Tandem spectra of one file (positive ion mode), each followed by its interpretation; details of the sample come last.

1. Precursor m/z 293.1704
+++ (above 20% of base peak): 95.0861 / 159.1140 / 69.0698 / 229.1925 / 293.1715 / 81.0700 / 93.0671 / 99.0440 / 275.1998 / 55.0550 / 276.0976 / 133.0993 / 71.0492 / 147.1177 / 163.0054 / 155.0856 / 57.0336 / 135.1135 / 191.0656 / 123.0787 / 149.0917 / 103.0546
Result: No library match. Formula: undetermined. Small ions: 149.0917 C5H13N2O3+, 99.0440 C5H7O2+, 81.0700 C6H9+, 71.0492 C4H7O+, 69.0698 C5H9+, 57.0336 C3H5O+.

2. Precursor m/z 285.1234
+++ (above 20% of base peak): 228.0881 [C13H12N2O2+•] / 243.1099
++ (5-20%): 226.0853 [C14H12NO2+ loss of C2H5NO] / 95.0845 [C7H11+] / 71.0852 [C5H11+] / 81.0711 / 109.1008 [C8H13+] / 43.0195 / 162.8759 / 240.0999 / 57.0696 [C4H9+] / 173.2081 / 227.1169 [C14H15N2O+ loss of C2H2O2] / 72.0881 / 214.1067 / 97.1005 / 200.0718 / 107.0829 / 141.0666 [C6H9N2O2+] / 199.0904 / 175.0803 / 227.0779
Result: Ion C16H17N2O3+, likely [M+H]+ of C16H16N2O3; structure open. (p = 0.88).

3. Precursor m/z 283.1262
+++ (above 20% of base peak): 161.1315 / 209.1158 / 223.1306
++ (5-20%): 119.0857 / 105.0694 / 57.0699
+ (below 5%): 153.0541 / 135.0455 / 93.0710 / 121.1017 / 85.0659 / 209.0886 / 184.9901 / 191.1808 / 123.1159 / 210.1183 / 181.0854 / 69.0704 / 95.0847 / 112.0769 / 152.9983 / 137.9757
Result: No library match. Formula: undetermined. Small ions: 119.0857 C9H11+, 105.0694 C8H9+, 57.0699 C4H9+.

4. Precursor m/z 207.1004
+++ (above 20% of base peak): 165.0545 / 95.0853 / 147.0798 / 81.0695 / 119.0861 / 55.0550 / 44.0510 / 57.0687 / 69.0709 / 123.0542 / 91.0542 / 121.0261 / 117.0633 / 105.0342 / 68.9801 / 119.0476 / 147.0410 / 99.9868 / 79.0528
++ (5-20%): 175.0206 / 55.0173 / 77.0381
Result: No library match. Formula: undetermined. Losses from the precursor: C2H4O2 to 147.0798. Small ions: 147.0798 C10H11O+, 95.0853 C7H11+, 91.0542 C7H7+, 81.0695 C6H9+, 77.0381 C6H5+. Commonly read as 91.0542 (benzyl or tropylium), though other structures fit.

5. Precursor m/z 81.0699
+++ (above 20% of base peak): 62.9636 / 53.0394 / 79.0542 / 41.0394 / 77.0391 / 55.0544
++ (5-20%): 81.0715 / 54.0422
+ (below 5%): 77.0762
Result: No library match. Formula: undetermined. Losses from the precursor: C2H4 to 53.0394. Small ions: 79.0542 C6H7+, 55.0544 C4H7+.

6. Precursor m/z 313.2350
+++ (above 20% of base peak): 121.1021 / 43.0549 [C3H7+] / 109.1007 [C8H13+] / 81.0708 / 277.2130 / 93.0683 / 67.0548 [C5H7+] / 85.1017 [C6H13+] / 95.0861 [C7H11+] / 133.1012 [C10H13+] / 71.0844 [C5H11+] / 113.0976 / 69.0695 [C5H9+] / 145.1009 / 43.0176 [C2H3O+] / 285.1550 / 91.0528 / 139.0747 / 117.0687 / 149.0969 / 57.0697 [C4H9+] / 163.1085
Result: Ion formula probably C16H34NaO4+. (p = 0.60).

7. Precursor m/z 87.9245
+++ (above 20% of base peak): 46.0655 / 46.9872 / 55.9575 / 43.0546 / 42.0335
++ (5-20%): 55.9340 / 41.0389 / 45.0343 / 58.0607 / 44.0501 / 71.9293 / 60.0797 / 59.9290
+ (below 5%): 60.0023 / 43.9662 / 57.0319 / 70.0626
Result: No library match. Formula: undetermined.

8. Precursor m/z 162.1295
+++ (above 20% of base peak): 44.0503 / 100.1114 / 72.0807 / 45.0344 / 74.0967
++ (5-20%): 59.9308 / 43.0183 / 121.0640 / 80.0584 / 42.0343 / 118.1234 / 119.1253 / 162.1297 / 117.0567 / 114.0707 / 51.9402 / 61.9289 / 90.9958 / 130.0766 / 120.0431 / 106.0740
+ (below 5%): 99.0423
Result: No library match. Formula: undetermined. Small ions: 74.0967 C4H12N+, 72.0807 C4H10N+.

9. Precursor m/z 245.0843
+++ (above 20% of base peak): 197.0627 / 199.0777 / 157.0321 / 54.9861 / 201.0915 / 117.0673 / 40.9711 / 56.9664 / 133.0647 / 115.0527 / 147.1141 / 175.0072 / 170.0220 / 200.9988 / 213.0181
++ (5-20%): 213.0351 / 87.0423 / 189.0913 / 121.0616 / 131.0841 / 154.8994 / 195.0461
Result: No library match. Formula: undetermined. Losses from the precursor: CH2O2 to 199.0777.

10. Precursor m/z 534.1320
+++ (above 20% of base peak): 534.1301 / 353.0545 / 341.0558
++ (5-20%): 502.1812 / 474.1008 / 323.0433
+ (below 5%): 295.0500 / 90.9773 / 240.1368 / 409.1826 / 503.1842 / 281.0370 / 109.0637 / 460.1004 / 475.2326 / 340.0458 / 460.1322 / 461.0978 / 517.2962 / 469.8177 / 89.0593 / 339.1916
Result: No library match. Formula: undetermined. Small ions: 89.0593 C4H9O2+.

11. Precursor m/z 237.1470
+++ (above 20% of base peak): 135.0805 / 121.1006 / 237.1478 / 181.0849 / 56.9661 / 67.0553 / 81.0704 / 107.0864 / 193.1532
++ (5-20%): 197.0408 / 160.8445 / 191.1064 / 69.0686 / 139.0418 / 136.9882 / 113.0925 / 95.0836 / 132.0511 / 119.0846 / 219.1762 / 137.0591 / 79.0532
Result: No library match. Formula: undetermined. Losses from the precursor: C4H8 to 181.0849. Small ions: 135.0805 C9H11O+, 121.1006 C9H13+.

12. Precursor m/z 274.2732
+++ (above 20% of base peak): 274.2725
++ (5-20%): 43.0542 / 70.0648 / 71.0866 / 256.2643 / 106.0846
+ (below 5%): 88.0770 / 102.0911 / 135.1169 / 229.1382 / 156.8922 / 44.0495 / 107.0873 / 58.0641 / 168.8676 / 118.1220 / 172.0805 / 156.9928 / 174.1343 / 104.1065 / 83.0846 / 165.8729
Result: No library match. Formula: undetermined. Small ions: 118.1220 C6H16NO+, 104.1065 C5H14NO+, 102.0911 C5H12NO+, 70.0648 C4H8N+, 44.0495 C2H6N+, 43.0542 C3H7+. Commonly read as 104.1065 (choline), 70.0648 (proline immonium), though other structures fit.

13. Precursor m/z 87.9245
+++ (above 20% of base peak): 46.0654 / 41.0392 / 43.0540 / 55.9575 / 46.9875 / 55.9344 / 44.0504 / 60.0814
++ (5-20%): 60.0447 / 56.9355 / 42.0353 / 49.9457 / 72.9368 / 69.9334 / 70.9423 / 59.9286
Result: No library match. Formula: undetermined.

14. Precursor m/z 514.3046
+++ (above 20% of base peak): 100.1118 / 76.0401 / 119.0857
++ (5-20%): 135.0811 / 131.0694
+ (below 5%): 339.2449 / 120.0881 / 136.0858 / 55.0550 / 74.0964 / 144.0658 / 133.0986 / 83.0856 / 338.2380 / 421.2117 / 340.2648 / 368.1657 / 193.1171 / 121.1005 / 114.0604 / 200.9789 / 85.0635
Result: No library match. Formula: undetermined. Small ions: 119.0857 C9H11+, 100.1118 C6H14N+.

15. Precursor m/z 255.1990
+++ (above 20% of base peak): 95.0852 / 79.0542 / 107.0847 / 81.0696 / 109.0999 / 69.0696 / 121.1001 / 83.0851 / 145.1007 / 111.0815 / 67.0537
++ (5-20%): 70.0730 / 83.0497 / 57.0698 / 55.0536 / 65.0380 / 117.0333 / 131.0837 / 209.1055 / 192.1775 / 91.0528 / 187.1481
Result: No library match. Formula: undetermined.

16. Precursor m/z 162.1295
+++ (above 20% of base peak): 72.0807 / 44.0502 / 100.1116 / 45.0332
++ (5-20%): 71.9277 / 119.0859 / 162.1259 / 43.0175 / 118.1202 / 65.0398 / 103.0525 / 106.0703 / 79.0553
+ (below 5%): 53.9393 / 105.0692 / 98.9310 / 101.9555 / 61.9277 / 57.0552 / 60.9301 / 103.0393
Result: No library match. Formula: undetermined. Small ions: 100.1116 C6H14N+, 72.0807 C4H10N+.

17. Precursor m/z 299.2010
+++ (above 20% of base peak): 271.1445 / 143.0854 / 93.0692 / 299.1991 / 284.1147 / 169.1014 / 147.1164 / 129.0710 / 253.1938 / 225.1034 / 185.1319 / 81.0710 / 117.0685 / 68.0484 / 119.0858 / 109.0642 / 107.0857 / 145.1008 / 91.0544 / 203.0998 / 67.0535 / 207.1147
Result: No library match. Formula: undetermined. Small ions: 169.1014 C13H13+, 147.1164 C11H15+, 145.1008 C11H13+, 143.0854 C11H11+, 119.0858 C9H11+, 109.0642 C7H9O+, 107.0857 C8H11+, 91.0544 C7H7+. Commonly read as 91.0544 (benzyl or tropylium), though other structures fit.

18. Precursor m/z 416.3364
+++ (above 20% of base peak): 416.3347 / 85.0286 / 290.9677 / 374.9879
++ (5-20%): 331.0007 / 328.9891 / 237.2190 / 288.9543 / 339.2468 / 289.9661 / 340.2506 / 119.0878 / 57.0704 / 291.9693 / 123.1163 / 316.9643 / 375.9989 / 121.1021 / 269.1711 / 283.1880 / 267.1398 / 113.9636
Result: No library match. Formula: undetermined. Small ions: 123.1163 C9H15+, 85.0286 C4H5O2+.

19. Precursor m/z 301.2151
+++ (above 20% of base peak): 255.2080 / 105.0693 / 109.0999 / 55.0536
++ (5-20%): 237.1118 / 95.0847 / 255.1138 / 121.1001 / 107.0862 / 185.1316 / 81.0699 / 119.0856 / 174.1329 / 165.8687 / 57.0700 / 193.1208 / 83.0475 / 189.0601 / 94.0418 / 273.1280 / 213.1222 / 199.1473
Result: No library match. Formula: undetermined. Small ions: 119.0856 C9H11+, 105.0693 C8H9+, 81.0699 C6H9+, 57.0700 C4H9+.

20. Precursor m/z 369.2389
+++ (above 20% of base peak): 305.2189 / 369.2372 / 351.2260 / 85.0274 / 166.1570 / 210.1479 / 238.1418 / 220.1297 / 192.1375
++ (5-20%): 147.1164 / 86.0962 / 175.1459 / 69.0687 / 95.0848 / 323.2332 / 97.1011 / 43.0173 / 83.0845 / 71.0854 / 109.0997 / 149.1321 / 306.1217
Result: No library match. Formula: undetermined. Losses from the precursor: CH2O2 to 323.2332. Small ions: 149.1321 C11H17+, 147.1164 C11H15+, 97.1011 C7H13+, 86.0962 C5H12N+, 71.0854 C5H11+, 43.0173 C2H3O+. Commonly read as 86.0962 (leucine or isoleucine immonium), though other structures fit.

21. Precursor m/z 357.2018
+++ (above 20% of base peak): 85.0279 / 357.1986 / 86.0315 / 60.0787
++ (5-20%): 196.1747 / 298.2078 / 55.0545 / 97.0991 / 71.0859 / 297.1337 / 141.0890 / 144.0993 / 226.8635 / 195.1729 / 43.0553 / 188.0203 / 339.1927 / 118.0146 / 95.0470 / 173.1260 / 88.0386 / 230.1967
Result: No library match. Candidate ion formulas, none certain: C17H29N2O6+ 0.61. If right, neutral C17H28N2O6, [M+H]+. If C17H29N2O6+: peaks explained: 297.1337 C15H21O6+, 85.0279 C4H5O2+, 71.0859 C5H11+, 55.0545 C4H7+.

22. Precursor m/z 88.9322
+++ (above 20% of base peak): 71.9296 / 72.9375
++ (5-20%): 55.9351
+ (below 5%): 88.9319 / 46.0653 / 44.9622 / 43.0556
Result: Likely inorganic or metal-containing ion. (p = 0.80).

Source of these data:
Species: Homo sapiens
Instrument: 6545 Q-TOF LC/MS
Project: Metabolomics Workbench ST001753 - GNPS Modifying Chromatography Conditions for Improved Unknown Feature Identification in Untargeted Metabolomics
